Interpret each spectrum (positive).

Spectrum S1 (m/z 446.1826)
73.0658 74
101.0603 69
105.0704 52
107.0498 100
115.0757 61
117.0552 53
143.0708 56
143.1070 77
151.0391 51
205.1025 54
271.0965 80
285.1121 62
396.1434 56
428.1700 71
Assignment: Tentative composition C23H28NO8+. Confidence 0.57. Retention 6.2 min.
Assigned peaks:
m/z 428.1700 C23H26NO7+ loss of H2O
m/z 396.1434 C22H22NO6+ loss of CH6O2
m/z 285.1121 C17H17O4+
m/z 271.0965 C16H15O4+
m/z 205.1025 C16H13+
m/z 151.0391 C8H7O3+
m/z 143.1070 C8H15O2+
m/z 117.0552 C5H9O3+
m/z 115.0757 C6H11O2+
m/z 107.0498 C7H7O+
m/z 105.0704 C8H9+
m/z 101.0603 C5H9O2+
m/z 73.0658 C4H9O+

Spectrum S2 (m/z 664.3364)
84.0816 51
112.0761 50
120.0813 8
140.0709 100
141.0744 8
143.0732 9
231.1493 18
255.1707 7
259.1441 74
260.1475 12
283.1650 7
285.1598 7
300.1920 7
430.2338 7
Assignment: By mass alone: 120.0813 C8H10N+, 84.0816 C5H10N+. Commonly read as 84.0816 (lysine or pipecolate immonium), though other structures fit. Retention 6.3 min.

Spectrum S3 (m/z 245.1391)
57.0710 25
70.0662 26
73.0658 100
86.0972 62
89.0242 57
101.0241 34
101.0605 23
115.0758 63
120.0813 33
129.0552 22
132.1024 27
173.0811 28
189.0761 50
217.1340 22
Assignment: By mass alone: 120.0813 C8H10N+, 101.0605 C5H9O2+, 101.0241 C4H5O3+, 89.0242 C3H5O3+, 86.0972 C5H12N+, 73.0658 C4H9O+, 70.0662 C4H8N+, 57.0710 C4H9+. Commonly read as 120.0813 (phenylalanine immonium), 86.0972 (leucine or isoleucine immonium), 70.0662 (proline immonium), though other structures fit. Retention 6.2 min.

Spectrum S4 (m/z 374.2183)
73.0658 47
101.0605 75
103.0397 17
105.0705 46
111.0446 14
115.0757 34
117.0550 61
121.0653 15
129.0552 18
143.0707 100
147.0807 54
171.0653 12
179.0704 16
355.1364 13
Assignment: Ranked ion formulas (unconfirmed): C18H32NO7+, score 0.50. If C18H32NO7+: fragments: 179.0704 C10H11O3+, 171.0653 C8H11O4+, 147.0807 C10H11O+, 129.0552 C6H9O3+, 121.0653 C8H9O+, 117.0550 C5H9O3+, 115.0757 C6H11O2+, 111.0446 C6H7O2+, 105.0705 C8H9+, 103.0397 C4H7O3+, 101.0605 C5H9O2+, 73.0658 C4H9O+. Retention 6.3 min.

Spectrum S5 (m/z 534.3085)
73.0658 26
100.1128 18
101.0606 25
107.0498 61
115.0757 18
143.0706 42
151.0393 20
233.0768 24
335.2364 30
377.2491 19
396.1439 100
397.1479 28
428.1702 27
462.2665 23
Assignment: By mass alone: 107.0498 C7H7O+, 101.0606 C5H9O2+, 100.1128 C6H14N+, 73.0658 C4H9O+. Retention 6.2 min.

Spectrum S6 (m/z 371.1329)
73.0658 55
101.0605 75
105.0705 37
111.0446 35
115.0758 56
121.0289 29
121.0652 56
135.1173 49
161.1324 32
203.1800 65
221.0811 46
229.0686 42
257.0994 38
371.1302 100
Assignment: Ranked ion formulas (unconfirmed): C17H23O9+, score 0.63. Top candidate: [M+H]+ of C17H22O9. If C17H23O9+: assigned ions: 221.0811 C12H13O4+, 161.1324 C12H17+, 135.1173 C10H15+, 121.0652 C8H9O+, 121.0289 C7H5O2+, 115.0758 C6H11O2+, 111.0446 C6H7O2+, 105.0705 C8H9+, 101.0605 C5H9O2+, 73.0658 C4H9O+. Retention 6.3 min.

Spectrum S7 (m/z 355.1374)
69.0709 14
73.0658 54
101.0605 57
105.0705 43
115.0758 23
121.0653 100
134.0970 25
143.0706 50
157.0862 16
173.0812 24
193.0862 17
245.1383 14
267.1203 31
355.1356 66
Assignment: Precursor loses C6H10O5 to 193.0862. By mass alone: 134.0970 C9H12N+, 105.0705 C8H9+, 101.0605 C5H9O2+, 73.0658 C4H9O+, 69.0709 C5H9+. Retention 6.3 min.

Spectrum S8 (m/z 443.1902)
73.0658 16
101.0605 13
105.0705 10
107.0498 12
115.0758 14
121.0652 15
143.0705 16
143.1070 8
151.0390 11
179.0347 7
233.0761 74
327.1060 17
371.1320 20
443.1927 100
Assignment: By mass alone: 107.0498 C7H7O+, 105.0705 C8H9+, 101.0605 C5H9O2+, 73.0658 C4H9O+. Retention 6.3 min.

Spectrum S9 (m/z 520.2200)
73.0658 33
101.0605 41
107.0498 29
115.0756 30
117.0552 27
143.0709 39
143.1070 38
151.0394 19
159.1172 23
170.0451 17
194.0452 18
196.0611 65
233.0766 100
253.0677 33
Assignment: By mass alone: 159.1172 C12H15+, 117.0552 C5H9O3+, 101.0605 C5H9O2+, 73.0658 C4H9O+. Retention 6.3 min.

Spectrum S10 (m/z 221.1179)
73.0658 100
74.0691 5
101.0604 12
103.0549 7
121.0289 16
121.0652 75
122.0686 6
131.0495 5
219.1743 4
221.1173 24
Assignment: Ranked ion formulas (unconfirmed): C13H17O3+, score 0.56. If C13H17O3+: peaks explained: 131.0495 C9H7O+, 121.0652 C8H9O+, 121.0289 C7H5O2+, 103.0549 C8H7+, 101.0604 C5H9O2+, 73.0658 C4H9O+. Retention 6.2 min.

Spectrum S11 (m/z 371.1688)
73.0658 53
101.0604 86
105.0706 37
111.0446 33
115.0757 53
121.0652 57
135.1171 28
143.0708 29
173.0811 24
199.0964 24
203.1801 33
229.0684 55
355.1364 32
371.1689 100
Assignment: By mass alone: 135.1171 C10H15+, 105.0706 C8H9+, 101.0604 C5H9O2+, 73.0658 C4H9O+. Retention 6.3 min.

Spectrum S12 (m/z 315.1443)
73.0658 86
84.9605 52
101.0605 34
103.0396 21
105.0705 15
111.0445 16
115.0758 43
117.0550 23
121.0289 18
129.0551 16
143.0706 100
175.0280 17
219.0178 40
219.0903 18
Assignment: By mass alone: 117.0550 C5H9O3+, 105.0705 C8H9+, 103.0396 C4H7O3+, 101.0605 C5H9O2+, 73.0658 C4H9O+. Retention 6.3 min.

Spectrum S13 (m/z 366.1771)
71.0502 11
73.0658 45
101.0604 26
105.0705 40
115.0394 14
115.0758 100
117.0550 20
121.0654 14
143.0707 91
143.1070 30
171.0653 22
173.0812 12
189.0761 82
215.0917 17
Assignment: By mass alone: 117.0550 C5H9O3+, 115.0394 C5H7O3+, 105.0705 C8H9+, 101.0604 C5H9O2+, 73.0658 C4H9O+, 71.0502 C4H7O+. Retention 6.3 min.

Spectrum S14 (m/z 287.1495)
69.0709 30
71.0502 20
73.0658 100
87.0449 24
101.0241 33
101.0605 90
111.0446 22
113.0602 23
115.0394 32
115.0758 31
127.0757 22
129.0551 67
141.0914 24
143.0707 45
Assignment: Tentative composition C14H23O6+. This ion alone may not settle the call. Confidence 0.63. Retention 6.3 min.
Assigned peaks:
m/z 141.0914 C8H13O2+
m/z 129.0551 C6H9O3+
m/z 127.0757 C7H11O2+
m/z 115.0758 C6H11O2+
m/z 115.0394 C5H7O3+
m/z 113.0602 C6H9O2+
m/z 111.0446 C6H7O2+
m/z 101.0605 C5H9O2+
m/z 101.0241 C4H5O3+
m/z 87.0449 C4H7O2+
m/z 73.0658 C4H9O+
m/z 71.0502 C4H7O+
m/z 69.0709 C5H9+

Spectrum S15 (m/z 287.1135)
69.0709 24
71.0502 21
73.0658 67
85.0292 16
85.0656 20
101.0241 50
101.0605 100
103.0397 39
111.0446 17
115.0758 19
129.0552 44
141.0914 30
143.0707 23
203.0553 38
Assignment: Ranked ion formulas (unconfirmed): C13H19O7+, score 0.58; C14H15N4O3+, score 0.20. Top candidate: [M+H]+ of C13H18O7. If C13H19O7+: main product ions: 203.0553 C8H11O6+, 141.0914 C8H13O2+, 129.0552 C6H9O3+, 115.0758 C6H11O2+, 111.0446 C6H7O2+, 103.0397 C4H7O3+, 101.0605 C5H9O2+, 101.0241 C4H5O3+, 85.0656 C5H9O+, 85.0292 C4H5O2+, 73.0658 C4H9O+, 71.0502 C4H7O+, 69.0709 C5H9+. Retention 6.2 min.

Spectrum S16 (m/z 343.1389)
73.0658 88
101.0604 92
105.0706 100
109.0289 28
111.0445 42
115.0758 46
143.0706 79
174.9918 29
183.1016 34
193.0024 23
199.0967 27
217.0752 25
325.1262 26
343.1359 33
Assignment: Tentative composition C16H23O8+. A better scan would help confirm this. Confidence 0.81. Retention 6.2 min.
Assigned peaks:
m/z 199.0967 C10H15O4+
m/z 183.1016 C10H15O3+
m/z 115.0758 C6H11O2+
m/z 111.0445 C6H7O2+
m/z 109.0289 C6H5O2+
m/z 105.0706 C8H9+
m/z 101.0604 C5H9O2+
m/z 73.0658 C4H9O+

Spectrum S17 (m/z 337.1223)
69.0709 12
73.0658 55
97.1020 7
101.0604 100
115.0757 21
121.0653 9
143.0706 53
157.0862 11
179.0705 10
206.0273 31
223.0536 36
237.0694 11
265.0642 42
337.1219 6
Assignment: Tentative composition C16H21N2O4S+. Confidence 0.56. Retention 6.3 min.
Assigned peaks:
m/z 337.1219 C16H21N2O4S+ precursor
m/z 265.0642 C12H13N2O3S+ loss of C4H8O
m/z 237.0694 C11H13N2O2S+
m/z 223.0536 C10H11N2O2S+
m/z 206.0273 C10H8NO2S+
m/z 179.0705 C10H11O3+
m/z 157.0862 C8H13O3+
m/z 121.0653 C8H9O+
m/z 115.0757 C6H11O2+
m/z 101.0604 C5H9O2+
m/z 97.1020 C7H13+
m/z 73.0658 C4H9O+
m/z 69.0709 C5H9+

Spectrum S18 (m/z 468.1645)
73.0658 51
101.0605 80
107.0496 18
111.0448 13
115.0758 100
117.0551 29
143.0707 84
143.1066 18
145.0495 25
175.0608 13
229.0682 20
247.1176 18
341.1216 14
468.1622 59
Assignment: By mass alone: 117.0551 C5H9O3+, 111.0448 C6H7O2+, 101.0605 C5H9O2+, 73.0658 C4H9O+. Ranked ion formulas (unconfirmed): C17H30N3O10S+, score 0.11. Retention 6.2 min.

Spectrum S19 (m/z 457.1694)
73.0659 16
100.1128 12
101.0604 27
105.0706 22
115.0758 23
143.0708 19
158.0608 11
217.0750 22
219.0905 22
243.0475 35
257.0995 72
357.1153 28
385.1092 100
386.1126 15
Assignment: By mass alone: 105.0706 C8H9+, 101.0604 C5H9O2+, 100.1128 C6H14N+, 73.0659 C4H9O+. Retention 6.3 min.

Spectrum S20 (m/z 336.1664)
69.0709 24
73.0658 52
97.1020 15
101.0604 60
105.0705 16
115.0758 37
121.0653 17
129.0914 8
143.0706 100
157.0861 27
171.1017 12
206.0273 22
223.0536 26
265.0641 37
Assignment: By mass alone: 105.0705 C8H9+, 101.0604 C5H9O2+, 97.1020 C7H13+, 73.0658 C4H9O+, 69.0709 C5H9+. Ranked ion formulas (unconfirmed): C14H26NO8+, score 0.33. Retention 6.2 min.

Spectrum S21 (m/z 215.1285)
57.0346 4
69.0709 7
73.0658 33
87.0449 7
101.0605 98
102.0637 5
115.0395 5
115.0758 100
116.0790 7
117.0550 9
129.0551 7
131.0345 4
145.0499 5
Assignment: Tentative composition C11H19O4+. Confidence 0.53. Retention 6.2 min.
Assigned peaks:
m/z 145.0499 C6H9O4+ loss of C5H10
m/z 131.0345 C5H7O4+ loss of C6H12
m/z 129.0551 C6H9O3+ loss of C5H10O
m/z 117.0550 C5H9O3+ loss of C6H10O
m/z 115.0758 C6H11O2+
m/z 115.0395 C5H7O3+
m/z 101.0605 C5H9O2+
m/z 87.0449 C4H7O2+
m/z 73.0658 C4H9O+
m/z 69.0709 C5H9+
m/z 57.0346 C3H5O+

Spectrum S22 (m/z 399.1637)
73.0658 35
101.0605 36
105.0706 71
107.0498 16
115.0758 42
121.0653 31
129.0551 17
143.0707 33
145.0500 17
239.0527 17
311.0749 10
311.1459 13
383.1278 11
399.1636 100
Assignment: By mass alone: 107.0498 C7H7O+, 105.0706 C8H9+, 101.0605 C5H9O2+, 73.0658 C4H9O+. Retention 6.3 min.

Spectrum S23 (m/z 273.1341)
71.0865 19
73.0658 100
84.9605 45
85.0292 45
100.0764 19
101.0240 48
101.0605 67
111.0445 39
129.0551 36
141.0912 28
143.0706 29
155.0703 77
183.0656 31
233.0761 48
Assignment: By mass alone: 101.0605 C5H9O2+, 101.0240 C4H5O3+, 100.0764 C5H10NO+, 85.0292 C4H5O2+, 73.0658 C4H9O+, 71.0865 C5H11+. Retention 6.2 min.

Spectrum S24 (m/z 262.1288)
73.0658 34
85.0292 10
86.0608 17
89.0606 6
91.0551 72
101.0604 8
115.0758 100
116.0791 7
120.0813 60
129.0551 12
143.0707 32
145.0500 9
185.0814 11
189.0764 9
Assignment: Ranked ion formulas (unconfirmed): C11H20NO6+, score 0.88. If C11H20NO6+: assigned ions: 189.0764 C8H13O5+, 185.0814 C9H13O4+, 145.0500 C6H9O4+, 129.0551 C6H9O3+, 120.0813 C8H10N+, 115.0758 C6H11O2+, 101.0604 C5H9O2+, 91.0551 C7H7+, 89.0606 C4H9O2+, 86.0608 C4H8NO+, 85.0292 C4H5O2+, 73.0658 C4H9O+. Retention 6.3 min.

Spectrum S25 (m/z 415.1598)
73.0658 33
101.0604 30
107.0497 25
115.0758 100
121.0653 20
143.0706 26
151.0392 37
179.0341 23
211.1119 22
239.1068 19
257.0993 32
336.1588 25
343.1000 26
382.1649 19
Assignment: Ranked ion formulas (unconfirmed): C19H27O10+, score 0.54. Top candidate: [M+H]+ of C19H26O10. If C19H27O10+: assigned ions: 239.1068 C16H15O2+, 211.1119 C15H15O+, 179.0341 C9H7O4+, 151.0392 C8H7O3+, 121.0653 C8H9O+, 115.0758 C6H11O2+, 107.0497 C7H7O+, 101.0604 C5H9O2+, 73.0658 C4H9O+. Retention 6.3 min.

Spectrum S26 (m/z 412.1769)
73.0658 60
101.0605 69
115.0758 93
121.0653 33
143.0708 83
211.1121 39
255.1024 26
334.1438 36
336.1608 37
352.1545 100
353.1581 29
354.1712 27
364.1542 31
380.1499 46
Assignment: Tentative composition C23H26NO6+. A better scan would help confirm this. Confidence 0.69. Retention 6.2 min.
Assigned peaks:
m/z 380.1499 C22H22NO5+ loss of CH4O
m/z 364.1542 C22H22NO4+ loss of CH4O2
m/z 354.1712 C21H24NO4+ loss of C2H2O2
m/z 352.1545 C21H22NO4+ loss of C2H4O2
m/z 336.1608 C21H22NO3+ loss of C2H4O3
m/z 334.1438 C21H20NO3+ loss of C2H6O3
m/z 255.1024 C16H15O3+
m/z 211.1121 C15H15O+
m/z 121.0653 C8H9O+
m/z 115.0758 C6H11O2+
m/z 101.0605 C5H9O2+
m/z 73.0658 C4H9O+

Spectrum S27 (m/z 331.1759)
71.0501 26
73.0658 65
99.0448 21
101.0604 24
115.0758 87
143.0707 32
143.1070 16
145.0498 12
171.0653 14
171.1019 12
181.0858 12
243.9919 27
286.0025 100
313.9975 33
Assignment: By mass alone: 101.0604 C5H9O2+, 99.0448 C5H7O2+, 73.0658 C4H9O+, 71.0501 C4H7O+. Retention 6.2 min.

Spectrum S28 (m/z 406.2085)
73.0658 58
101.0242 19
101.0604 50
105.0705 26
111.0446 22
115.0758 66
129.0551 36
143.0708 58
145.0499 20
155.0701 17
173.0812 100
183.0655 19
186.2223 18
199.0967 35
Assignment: By mass alone: 105.0705 C8H9+, 101.0604 C5H9O2+, 101.0242 C4H5O3+, 73.0658 C4H9O+. Ranked ion formulas (unconfirmed): C18H32NO9+, score 0.36. Retention 6.2 min.

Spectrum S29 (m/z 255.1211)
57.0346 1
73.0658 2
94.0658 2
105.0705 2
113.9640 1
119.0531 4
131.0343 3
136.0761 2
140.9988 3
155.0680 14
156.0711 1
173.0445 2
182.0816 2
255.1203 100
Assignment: By mass alone: 105.0705 C8H9+, 94.0658 C6H8N+, 73.0658 C4H9O+, 57.0346 C3H5O+. Retention 6.2 min.

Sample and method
Sample origin: Fusarium fujikuroi
MS platform: Q Exactive
Treatment: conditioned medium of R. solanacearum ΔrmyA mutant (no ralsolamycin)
Medium: high-nitrogen ICI medium (60 mM NH4NO3)
Material: culture extract
Dataset: Fusarium
